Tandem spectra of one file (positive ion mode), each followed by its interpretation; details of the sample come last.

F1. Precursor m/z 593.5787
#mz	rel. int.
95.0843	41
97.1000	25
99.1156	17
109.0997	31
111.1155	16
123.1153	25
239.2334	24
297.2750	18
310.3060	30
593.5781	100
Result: Formula: undetermined. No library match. Elutes at 66.9 min.

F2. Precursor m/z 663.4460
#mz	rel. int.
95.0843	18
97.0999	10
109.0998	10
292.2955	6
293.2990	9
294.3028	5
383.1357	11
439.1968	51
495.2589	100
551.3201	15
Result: Candidate ion formulas, none certain: C38H63O9+ (score 0.25, explains 41%). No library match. Elutes at 66.9 min.

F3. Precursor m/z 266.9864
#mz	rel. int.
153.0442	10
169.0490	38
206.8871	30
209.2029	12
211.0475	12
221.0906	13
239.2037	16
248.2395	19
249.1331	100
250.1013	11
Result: Likely inorganic or metal-containing ion. A better scan would help confirm this. Confidence 0.78. Elutes at 67.9 min.

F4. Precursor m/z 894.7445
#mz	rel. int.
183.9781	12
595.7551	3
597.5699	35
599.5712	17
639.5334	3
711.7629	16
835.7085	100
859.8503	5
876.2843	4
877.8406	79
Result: Tentative composition C57H98NO6+. What was isolated is the M+2 isotope of that ion. Confidence 0.79. Elutes at 68.6 min.

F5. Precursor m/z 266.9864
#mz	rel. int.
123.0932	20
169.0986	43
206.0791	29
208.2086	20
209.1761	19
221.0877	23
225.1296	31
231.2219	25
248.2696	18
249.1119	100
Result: Likely inorganic or metal-containing ion. A better scan would help confirm this. Confidence 0.78. Elutes at 69.0 min.

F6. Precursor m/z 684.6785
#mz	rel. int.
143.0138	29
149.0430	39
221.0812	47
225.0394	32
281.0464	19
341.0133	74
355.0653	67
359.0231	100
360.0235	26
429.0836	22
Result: Likely siloxane background ion. Confidence 0.95. Elutes at 69.5 min.

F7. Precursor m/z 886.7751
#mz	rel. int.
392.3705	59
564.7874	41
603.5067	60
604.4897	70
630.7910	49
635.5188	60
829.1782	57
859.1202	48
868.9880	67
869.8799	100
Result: Tentative composition C56H102NO6+. What was isolated is the M+2 isotope of that ion. Elutes at 70.1 min.

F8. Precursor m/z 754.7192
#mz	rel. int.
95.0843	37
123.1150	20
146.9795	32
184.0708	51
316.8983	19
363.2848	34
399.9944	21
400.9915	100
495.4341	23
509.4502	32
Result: Formula: undetermined. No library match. Elutes at 70.9 min.

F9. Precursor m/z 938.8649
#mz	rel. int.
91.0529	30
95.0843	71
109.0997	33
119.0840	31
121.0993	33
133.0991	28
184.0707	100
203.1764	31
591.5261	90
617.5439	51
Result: Formula: undetermined. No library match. Elutes at 71.0 min.

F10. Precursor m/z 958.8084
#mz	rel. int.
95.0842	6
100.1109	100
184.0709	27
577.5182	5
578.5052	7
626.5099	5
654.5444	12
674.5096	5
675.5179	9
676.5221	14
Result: Tentative composition C57H109NNaO8+. This ion alone may not settle the call. Elutes at 71.1 min.

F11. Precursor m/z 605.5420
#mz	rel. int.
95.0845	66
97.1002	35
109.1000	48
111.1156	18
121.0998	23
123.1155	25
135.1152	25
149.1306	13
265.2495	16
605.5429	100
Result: Tentative composition C39H71O4+. What was isolated is the M+2 isotope of that ion. Elutes at 71.9 min.

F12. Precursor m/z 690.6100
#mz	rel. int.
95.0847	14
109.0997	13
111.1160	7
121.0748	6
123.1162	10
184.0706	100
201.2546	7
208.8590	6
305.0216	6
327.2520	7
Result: Small ions: 123.1162 C9H15+, 111.1160 C8H15+, 95.0847 C7H11+. Formula: undetermined. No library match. Elutes at 72.2 min.

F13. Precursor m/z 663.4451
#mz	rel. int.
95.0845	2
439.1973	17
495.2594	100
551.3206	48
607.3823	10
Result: Candidate ion formulas, none certain: C38H63O9+ (score 0.34, explains 91%). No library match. Elutes at 72.5 min.

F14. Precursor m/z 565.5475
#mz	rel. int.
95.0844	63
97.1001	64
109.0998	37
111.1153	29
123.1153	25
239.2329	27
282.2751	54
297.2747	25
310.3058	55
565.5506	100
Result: Formula: undetermined. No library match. Elutes at 72.8 min.

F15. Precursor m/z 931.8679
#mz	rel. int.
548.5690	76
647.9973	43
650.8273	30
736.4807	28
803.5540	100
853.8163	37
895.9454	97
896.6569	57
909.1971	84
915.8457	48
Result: Tentative composition C60H115O6+. This ion alone may not settle the call. Elutes at 72.9 min.

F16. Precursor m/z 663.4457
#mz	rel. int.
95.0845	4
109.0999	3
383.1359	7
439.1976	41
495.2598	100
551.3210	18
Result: Candidate ion formulas, none certain: C38H63O9+ (score 0.58, explains 71%). The first would be C38H62O9 as [M+H]+. Under C38H63O9+: fragments: 551.3210 C30H47O9+, 495.2598 C26H39O9+, 439.1976 C22H31O9+. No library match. Elutes at 73.5 min.

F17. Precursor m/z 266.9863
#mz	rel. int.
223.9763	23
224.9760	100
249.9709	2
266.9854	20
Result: Likely inorganic or metal-containing ion. Confidence 0.80. Elutes at 74.7 min.

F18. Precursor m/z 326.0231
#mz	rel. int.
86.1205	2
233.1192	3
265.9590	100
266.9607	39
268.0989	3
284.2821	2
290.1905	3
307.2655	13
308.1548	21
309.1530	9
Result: Likely inorganic or metal-containing ion. A better scan would help confirm this. Confidence 0.77. Elutes at 74.7 min.

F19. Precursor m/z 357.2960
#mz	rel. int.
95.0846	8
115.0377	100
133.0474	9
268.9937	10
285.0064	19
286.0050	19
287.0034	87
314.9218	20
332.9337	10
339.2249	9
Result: Formula: undetermined. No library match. Elutes at 75.4 min.

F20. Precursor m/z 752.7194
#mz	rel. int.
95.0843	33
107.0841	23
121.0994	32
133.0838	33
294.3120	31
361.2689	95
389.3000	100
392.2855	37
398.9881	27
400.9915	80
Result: Formula: undetermined. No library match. Elutes at 75.4 min.

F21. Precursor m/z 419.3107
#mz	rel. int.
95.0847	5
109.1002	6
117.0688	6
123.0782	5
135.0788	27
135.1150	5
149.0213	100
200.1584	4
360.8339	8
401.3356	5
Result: Tentative composition C18H35N12+. A better scan would help confirm this. Elutes at 75.5 min.

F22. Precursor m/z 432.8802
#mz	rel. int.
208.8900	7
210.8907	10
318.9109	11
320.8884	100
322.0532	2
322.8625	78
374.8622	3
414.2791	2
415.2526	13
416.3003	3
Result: Likely inorganic or metal-containing ion. Confidence 0.80. Elutes at 75.7 min.

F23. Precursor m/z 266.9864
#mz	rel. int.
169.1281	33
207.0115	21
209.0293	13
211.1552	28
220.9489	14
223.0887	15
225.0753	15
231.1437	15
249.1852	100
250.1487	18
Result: Likely inorganic or metal-containing ion. A better scan would help confirm this. Confidence 0.78. Elutes at 75.8 min.

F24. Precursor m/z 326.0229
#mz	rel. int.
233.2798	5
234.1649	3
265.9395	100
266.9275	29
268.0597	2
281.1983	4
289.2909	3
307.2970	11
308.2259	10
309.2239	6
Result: Likely inorganic or metal-containing ion. A better scan would help confirm this. Confidence 0.78. Elutes at 75.8 min.

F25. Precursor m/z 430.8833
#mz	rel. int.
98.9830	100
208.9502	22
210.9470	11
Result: Likely inorganic or metal-containing ion. Confidence 0.80. Elutes at 76.1 min.

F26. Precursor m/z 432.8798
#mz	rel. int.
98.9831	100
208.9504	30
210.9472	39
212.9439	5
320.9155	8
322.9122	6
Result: Likely inorganic or metal-containing ion. Confidence 0.80. Elutes at 76.7 min.

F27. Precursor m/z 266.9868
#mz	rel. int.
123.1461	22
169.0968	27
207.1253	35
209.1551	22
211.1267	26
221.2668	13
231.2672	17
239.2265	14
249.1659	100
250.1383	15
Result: Likely inorganic or metal-containing ion. A better scan would help confirm this. Confidence 0.78. Elutes at 76.8 min.

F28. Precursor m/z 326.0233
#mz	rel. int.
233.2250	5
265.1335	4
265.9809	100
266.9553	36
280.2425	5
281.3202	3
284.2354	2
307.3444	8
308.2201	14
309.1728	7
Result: Likely inorganic or metal-containing ion. A better scan would help confirm this. Confidence 0.78. Elutes at 76.9 min.

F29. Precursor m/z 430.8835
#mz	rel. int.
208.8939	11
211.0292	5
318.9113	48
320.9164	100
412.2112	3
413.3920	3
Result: Likely inorganic or metal-containing ion. Confidence 0.80. Elutes at 77.1 min.

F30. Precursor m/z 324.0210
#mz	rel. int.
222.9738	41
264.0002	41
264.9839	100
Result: Neutral losses: C2H4O2 to 264.0002. Candidate ion formulas, none certain: C10H14NO7S2+ (score 0.23, explains 100%). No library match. Elutes at 77.4 min.

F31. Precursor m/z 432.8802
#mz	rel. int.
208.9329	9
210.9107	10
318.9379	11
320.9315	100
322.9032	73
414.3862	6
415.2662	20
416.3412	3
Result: Likely inorganic or metal-containing ion. A better scan would help confirm this. Confidence 0.75. Elutes at 77.7 min.

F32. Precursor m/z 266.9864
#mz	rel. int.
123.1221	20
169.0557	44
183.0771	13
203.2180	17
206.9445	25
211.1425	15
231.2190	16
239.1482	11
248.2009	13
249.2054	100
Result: Likely inorganic or metal-containing ion. A better scan would help confirm this. Confidence 0.78. Elutes at 77.8 min.

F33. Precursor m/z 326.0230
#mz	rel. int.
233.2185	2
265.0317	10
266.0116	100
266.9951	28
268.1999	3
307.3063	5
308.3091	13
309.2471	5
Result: Likely inorganic or metal-containing ion. A better scan would help confirm this. Confidence 0.78. Elutes at 77.9 min.

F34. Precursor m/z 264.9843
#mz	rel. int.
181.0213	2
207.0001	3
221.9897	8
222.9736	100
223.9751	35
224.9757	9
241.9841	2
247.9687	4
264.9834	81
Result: Likely inorganic or metal-containing ion. Confidence 0.80. Elutes at 78.0 min.

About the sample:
Source: Homo sapiens
MS platform: LTQ Orbitrap Velos
Preparation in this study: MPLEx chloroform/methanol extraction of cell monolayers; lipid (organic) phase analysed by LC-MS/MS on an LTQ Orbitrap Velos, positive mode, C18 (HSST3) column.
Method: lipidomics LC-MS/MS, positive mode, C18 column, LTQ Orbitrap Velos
Strain: Calu-3
Treatment: pandemic H1N1 influenza virus (Cal04)
Extract: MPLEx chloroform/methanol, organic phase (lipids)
Time: 7 h
Material: cultured lung cells, lipid extract
Data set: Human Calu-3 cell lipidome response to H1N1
